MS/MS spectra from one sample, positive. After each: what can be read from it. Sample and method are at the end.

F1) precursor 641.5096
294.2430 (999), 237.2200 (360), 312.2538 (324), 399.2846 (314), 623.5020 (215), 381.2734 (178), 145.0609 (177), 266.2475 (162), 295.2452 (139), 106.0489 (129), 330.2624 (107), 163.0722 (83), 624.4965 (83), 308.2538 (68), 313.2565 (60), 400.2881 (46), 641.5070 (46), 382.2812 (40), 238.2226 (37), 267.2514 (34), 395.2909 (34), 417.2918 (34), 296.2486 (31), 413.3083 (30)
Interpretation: Ion C36H69N2O7+, likely [M+H]+ of C36H68N2O7; structure open. Likely class: Carboxylic acids and derivatives. RT 528 s.
Candidates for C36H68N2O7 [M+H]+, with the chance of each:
  Topostin D (D640), CCCCCCCCCCCCCC(CC(=O)NCC(=O)NC(CO)C(=O)O)OC(=O)CCCCCCCCCCCC(C)C (14%)
  CC(C)CCCCCCCCCCCC(=O)OC(CCCCCCCCCCC(C)C)CC(=O)NCC(=O)NC(CO)C(=O)O (14%)
  NAGlySer 15:0/16:0, CCCCCCCCCCCCCCC(=O)OC(CCCCCCCC)CCCCCCC(=O)NCC(=O)NC(CO)C(=O)O (4%)
  something else (68%)

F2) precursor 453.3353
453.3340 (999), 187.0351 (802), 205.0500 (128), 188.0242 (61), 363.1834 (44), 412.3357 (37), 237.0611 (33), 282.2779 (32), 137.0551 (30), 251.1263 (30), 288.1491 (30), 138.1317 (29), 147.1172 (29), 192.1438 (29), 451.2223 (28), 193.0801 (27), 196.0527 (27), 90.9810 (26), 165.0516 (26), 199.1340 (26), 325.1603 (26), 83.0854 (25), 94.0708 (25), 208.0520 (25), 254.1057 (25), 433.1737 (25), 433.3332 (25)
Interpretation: Tentative composition C30H45O3+. This scan alone may not settle the call. RT 529 s.

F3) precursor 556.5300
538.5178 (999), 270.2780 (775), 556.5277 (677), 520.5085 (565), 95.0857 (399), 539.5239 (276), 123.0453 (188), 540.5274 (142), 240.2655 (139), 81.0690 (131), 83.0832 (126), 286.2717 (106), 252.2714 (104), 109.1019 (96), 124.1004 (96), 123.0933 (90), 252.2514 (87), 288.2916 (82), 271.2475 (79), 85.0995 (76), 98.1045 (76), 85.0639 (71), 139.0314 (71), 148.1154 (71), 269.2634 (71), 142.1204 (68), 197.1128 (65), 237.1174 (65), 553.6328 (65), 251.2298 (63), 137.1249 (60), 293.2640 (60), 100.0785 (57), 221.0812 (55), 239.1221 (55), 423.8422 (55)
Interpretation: Peaks explained: 538.5178 C34H68NO3+, 520.5085 C34H66NO2+. Ion C34H70NO4+, likely [M+H]+ of C34H69NO4; structure open. RT 532 s.

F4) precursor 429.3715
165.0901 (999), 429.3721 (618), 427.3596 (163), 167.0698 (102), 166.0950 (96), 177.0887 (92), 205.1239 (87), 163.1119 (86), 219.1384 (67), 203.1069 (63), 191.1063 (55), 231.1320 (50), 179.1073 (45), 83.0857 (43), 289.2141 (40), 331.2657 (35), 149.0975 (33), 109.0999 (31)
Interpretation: Tentative composition C29H49O2+. RT 533 s.

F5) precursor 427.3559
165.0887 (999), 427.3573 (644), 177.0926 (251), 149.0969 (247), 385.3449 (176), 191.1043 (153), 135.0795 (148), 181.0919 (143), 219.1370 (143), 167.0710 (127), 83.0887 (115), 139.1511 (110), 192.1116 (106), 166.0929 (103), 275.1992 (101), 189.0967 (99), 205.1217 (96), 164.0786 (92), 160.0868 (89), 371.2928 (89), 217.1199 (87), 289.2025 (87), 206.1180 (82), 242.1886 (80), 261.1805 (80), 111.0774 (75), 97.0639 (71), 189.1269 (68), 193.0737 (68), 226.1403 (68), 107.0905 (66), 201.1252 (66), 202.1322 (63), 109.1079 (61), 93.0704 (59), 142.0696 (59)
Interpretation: Tentative composition C29H47O2+. This scan alone may not settle the call. Some main peaks are unassigned, so the spectrum may be mixed. RT 538 s.

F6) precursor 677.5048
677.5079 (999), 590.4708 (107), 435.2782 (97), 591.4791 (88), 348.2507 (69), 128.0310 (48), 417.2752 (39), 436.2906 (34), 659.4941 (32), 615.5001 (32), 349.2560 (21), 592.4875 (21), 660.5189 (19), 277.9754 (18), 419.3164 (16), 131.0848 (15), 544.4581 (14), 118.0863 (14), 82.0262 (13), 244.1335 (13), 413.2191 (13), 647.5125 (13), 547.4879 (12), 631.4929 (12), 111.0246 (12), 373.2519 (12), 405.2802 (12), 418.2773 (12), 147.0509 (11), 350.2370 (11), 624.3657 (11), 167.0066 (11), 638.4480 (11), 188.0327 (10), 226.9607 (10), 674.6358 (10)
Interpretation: Tentative composition C37H70N2NaO7+. This scan alone may not settle the call. RT 538 s.

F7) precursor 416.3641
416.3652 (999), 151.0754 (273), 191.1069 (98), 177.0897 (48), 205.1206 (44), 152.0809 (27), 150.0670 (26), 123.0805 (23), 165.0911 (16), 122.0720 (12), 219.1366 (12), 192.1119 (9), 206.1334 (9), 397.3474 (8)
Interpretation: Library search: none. No confident formula. By mass alone: 165.0911 C10H13O2+, 151.0754 C9H11O2+, 123.0805 C8H11O+. RT 540 s.

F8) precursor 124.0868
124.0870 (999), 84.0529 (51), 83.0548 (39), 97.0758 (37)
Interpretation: Ion C6H10N3+, likely [M+H]+ of C6H9N3; structure open. RT 541 s.

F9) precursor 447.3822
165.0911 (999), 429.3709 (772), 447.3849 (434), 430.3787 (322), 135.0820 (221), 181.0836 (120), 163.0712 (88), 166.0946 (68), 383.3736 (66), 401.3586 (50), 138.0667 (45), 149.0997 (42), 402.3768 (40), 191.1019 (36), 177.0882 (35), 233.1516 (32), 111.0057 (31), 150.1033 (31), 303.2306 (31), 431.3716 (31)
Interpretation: Tentative composition C29H51O3+. This scan alone may not settle the call. RT 545 s.

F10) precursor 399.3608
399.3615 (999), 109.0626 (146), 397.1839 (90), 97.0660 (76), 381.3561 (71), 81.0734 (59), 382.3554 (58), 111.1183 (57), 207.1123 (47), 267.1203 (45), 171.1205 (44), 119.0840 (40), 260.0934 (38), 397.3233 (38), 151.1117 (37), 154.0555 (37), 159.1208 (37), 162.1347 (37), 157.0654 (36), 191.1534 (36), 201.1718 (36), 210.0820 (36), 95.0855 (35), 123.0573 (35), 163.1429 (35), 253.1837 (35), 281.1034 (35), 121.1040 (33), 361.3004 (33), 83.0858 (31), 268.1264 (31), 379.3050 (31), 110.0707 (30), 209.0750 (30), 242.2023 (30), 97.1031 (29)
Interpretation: Ion formula C28H47O+; adduct and structure open. This scan alone may not settle the call. RT 553 s.

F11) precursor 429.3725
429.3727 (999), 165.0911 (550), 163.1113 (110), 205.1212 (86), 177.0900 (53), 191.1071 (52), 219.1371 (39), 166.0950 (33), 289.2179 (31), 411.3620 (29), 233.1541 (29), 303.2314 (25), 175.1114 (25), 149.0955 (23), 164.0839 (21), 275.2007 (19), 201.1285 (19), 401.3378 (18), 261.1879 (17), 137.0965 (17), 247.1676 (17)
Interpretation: Fragment formulas: 191.1071 C12H15O2+, 165.0911 C10H13O2+, 163.1113 C11H15O+. Ion C29H49O2+, likely [M+H]+ of C29H48O2; structure open. Likely class: Prenol lipids. RT 560 s.
Candidates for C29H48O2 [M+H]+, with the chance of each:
  C=C(C)CCCC(C)CCCC(C)CCCC1(C)CCc2c(C)c(O)c(C)c(C)c2O1 (30%)
  C=C(C)C(CCC(C)CCCC(C)C)CCC1(C)CCc2c(C)c(O)c(C)c(C)c2O1 (3%)
  something else (67%)

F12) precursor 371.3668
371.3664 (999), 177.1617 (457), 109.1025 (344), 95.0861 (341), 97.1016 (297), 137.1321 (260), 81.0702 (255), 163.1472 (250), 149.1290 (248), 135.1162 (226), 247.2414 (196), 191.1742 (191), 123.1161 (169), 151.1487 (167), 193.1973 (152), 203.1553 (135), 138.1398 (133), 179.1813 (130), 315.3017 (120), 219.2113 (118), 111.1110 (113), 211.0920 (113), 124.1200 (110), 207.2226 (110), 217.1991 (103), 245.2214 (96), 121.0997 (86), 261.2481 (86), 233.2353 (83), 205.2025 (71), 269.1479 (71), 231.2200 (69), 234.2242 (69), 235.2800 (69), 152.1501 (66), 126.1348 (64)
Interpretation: Assigned ions: 163.1472 C12H19+, 137.1321 C10H17+, 135.1162 C10H15+, 97.1016 C7H13+, 95.0861 C7H11+, 81.0702 C6H9+. Ion formula C27H47+; adduct and structure open. RT 567 s.

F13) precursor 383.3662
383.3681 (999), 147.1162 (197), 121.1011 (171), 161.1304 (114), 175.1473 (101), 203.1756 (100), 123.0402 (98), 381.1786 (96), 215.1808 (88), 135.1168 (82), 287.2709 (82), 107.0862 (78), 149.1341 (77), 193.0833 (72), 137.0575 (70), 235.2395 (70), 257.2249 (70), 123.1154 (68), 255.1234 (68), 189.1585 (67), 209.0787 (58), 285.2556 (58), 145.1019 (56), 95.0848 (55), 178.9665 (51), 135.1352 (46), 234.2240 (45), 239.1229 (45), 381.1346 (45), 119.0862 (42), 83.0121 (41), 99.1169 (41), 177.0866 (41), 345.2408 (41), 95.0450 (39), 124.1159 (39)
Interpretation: Tentative composition C28H47+. This scan alone may not settle the call. RT 568 s.

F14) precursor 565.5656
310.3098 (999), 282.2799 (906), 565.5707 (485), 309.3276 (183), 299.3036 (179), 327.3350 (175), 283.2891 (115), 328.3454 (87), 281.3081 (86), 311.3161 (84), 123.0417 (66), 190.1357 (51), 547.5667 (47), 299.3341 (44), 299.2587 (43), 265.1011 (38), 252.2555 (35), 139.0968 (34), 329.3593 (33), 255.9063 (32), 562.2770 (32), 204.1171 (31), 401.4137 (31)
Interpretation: [M+H]+ of C36H72N2O2; probably N-[2-(hexadecanoylamino)ethyl]octadecanamide, CCCCCCCCCCCCCCCCCC(=O)NCCNC(=O)CCCCCCCCCCCCCCC or a near isomer. Likely class: Fatty Acyls. RT 571 s.
Candidates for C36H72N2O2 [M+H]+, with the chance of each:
  N-[2-(hexadecanoylamino)ethyl]octadecanamide, CCCCCCCCCCCCCCCCCC(=O)NCCNC(=O)CCCCCCCCCCCCCCC (74%)
  something else (26%)

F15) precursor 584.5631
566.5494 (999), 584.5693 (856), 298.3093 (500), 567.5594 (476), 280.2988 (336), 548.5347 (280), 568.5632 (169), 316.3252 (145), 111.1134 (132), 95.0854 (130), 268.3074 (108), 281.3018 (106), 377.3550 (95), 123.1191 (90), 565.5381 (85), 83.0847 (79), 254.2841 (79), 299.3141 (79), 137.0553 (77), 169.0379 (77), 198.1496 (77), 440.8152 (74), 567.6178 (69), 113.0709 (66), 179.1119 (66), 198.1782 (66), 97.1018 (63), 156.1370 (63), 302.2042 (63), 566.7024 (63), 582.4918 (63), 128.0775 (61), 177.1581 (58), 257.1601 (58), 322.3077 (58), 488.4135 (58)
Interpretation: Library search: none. No confident formula. By mass alone: 113.0709 C5H9N2O+, 95.0854 C7H11+. RT 572 s.

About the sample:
Species: Homo sapiens
MS platform: maXis
Sample metadata: clinical group: healthy; method: reverse phase C18, ESI positive, maXis II; material: feces; extract: methanol-water (1:1)
Project: twin study
Tags: fecal, NAFLD, twins
